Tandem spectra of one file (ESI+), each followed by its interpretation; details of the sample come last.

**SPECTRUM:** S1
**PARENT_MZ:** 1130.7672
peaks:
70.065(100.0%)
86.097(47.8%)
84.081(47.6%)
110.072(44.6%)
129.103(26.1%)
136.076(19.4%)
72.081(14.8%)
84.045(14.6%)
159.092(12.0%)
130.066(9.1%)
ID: Fragments with one fitting formula: 159.092 C10H11N2+, 136.076 C8H10NO+, 130.066 C9H8N+, 129.103 C6H13N2O+, 86.097 C5H12N+, 84.081 C5H10N+, 84.045 C4H6NO+, 72.081 C4H10N+, 70.065 C4H8N+. Commonly read as 136.076 (tyrosine immonium), 86.097 (leucine or isoleucine immonium), 84.081 (lysine or pipecolate immonium), though other structures fit. RT = 4.9 min

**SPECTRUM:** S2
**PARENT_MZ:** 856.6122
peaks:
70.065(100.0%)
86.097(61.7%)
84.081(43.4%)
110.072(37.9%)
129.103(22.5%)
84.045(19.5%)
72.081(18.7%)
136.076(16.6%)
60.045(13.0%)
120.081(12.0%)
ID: Fragments with one fitting formula: 136.076 C8H10NO+, 129.103 C6H13N2O+, 120.081 C8H10N+, 110.072 C5H8N3+, 86.097 C5H12N+, 84.081 C5H10N+, 84.045 C4H6NO+, 72.081 C4H10N+, 70.065 C4H8N+, 60.045 C2H6NO+. Commonly read as 136.076 (tyrosine immonium), 110.072 (histidine immonium), 86.097 (leucine or isoleucine immonium), though other structures fit. RT = 4.9 min

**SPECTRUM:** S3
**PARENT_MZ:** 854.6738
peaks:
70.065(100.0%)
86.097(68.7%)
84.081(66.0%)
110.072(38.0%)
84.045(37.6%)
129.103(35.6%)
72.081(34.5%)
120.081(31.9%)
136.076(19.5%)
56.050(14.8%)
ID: Fragments with one fitting formula: 136.076 C8H10NO+, 129.103 C6H13N2O+, 120.081 C8H10N+, 86.097 C5H12N+, 84.081 C5H10N+, 84.045 C4H6NO+, 72.081 C4H10N+, 70.065 C4H8N+, 56.050 C3H6N+. Commonly read as 136.076 (tyrosine immonium), 120.081 (phenylalanine immonium), 86.097 (leucine or isoleucine immonium), though other structures fit. RT = 4.9 min

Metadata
Species: Mus musculus
MS platform: Q Exactive
Data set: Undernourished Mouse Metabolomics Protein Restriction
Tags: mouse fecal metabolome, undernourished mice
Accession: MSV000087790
